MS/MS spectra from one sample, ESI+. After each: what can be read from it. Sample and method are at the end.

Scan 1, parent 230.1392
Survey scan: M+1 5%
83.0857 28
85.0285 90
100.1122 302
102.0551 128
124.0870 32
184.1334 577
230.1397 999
Tentatively 2-(cyclohexylamino)pentanedioic acid, O=C(O)CCC(NC1CCCCC1)C(=O)O (C11H19NO4, [M+H]+). (p = 0.61). tR 268 s. CE 30.
Chance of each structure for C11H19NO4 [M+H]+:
  2-(cyclohexylamino)pentanedioic acid, O=C(O)CCC(NC1CCCCC1)C(=O)O, p=0.61
  something else, p=0.39
Peak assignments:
  83.0857 C6H11+
  85.0285 C4H5O2+
  100.1122 C6H14N+
  102.0551 C4H8NO2+
  184.1334 C10H18NO2+ loss of CH2O2
  230.1397 precursor

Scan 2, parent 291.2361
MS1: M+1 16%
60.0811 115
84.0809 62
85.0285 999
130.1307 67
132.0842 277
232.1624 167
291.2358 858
Neutral losses: C3H9N to 232.1624. By mass alone: 85.0285 C4H5O2+, 84.0809 C5H10N+, 60.0811 C3H10N+. Formula: undetermined. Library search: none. tR 268 s. CE 30.

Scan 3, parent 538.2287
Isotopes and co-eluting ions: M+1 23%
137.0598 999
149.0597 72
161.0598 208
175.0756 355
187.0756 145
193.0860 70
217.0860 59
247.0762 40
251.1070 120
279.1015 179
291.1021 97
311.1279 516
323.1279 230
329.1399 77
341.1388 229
[M+NH4]+ of C26H32O11; a weak lead is COc1cc(C2Oc3c(OC)cc(C=CCO)cc3C2COC2OC(CO)C(O)C(O)C2O)ccc1O or something close to it. Likely class: 2-arylbenzofuran flavonoids. (p = 0.51). tR 269 s. CE 30.
Chance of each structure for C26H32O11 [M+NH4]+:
  Dehydrodiconiferyl alcohol 4-O-beta-D-glucopyranoside, COc1cc(C2Oc3c(OC)cc(C=CCO)cc3C2CO)ccc1OC1OC(CO)C(O)C(O)C1O, p=0.30
  COc1cc(C2Oc3c(OC)cc(C=CCO)cc3C2COC2OC(CO)C(O)C(O)C2O)ccc1O, p=0.05
  COc1cc(C2Oc3c(OC)cc(C=CCOC4OC(CO)C(O)C(O)C4O)cc3C2CO)ccc1O, p=0.05
  something else, p=0.60
Peak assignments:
  137.0598 C8H9O2+
  149.0597 C9H9O2+
  161.0598 C10H9O2+
  175.0756 C11H11O2+
  187.0756 C12H11O2+
  193.0860 C11H13O3+
  217.0860 C13H13O3+
  247.0762 C17H11O2+
  251.1070 C17H15O2+
  279.1015 C18H15O3+
  291.1021 C19H15O3+
  311.1279 C19H19O4+
  341.1388 C20H21O5+

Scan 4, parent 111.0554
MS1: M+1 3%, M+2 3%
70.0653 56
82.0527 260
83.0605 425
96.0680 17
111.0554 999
[M+H]+ of C5H6N2O, probably Imidazole-4-acetaldehyde, O=CCc1c[nH]cn1. (p = 0.73). tR 270 s. CE 30.
Chance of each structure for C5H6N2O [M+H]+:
  Imidazole-4-acetaldehyde, O=CCc1c[nH]cn1, p=0.73
  something else, p=0.27
Peak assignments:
  83.0605 C4H7N2+ loss of CO
  111.0554 precursor

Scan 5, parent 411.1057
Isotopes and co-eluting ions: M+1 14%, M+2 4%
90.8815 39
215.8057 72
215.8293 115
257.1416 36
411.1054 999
Tentative composition C20H20NaO8+. This scan alone may not settle the call. tR 271 s. CE 30.

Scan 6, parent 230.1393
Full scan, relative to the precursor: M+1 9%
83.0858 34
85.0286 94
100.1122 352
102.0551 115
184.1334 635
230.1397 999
Tentatively 2-(cyclohexylamino)pentanedioic acid, O=C(O)CCC(NC1CCCCC1)C(=O)O (C11H19NO4, [M+H]+). (p = 0.61). tR 272 s. CE 30.
Chance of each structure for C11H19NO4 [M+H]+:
  2-(cyclohexylamino)pentanedioic acid, O=C(O)CCC(NC1CCCCC1)C(=O)O, p=0.61
  something else, p=0.39
Peak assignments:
  83.0858 C6H11+
  85.0286 C4H5O2+
  100.1122 C6H14N+
  102.0551 C4H8NO2+
  184.1334 C10H18NO2+ loss of CH2O2
  230.1397 precursor

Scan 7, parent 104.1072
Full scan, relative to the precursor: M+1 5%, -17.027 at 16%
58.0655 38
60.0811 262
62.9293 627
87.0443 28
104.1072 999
[M]+ of C5H14NO, probably Choline, C[N+](C)(C)CCO. tR 272 s. CE 30.

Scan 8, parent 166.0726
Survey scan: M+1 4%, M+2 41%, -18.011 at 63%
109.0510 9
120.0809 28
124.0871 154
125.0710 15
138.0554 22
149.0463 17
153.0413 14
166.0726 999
Tentative composition C6H8N5O+. tR 272 s. CE 30.

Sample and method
Organism or sample type: Arabidopsis thaliana
Instrument: Thermo Q Exactive HF hybrid Orbitrap
Material: plant tissue
Method: HILIC amide, positive mode
Data set: Arabidopsis Nit1 knockout metabolomics
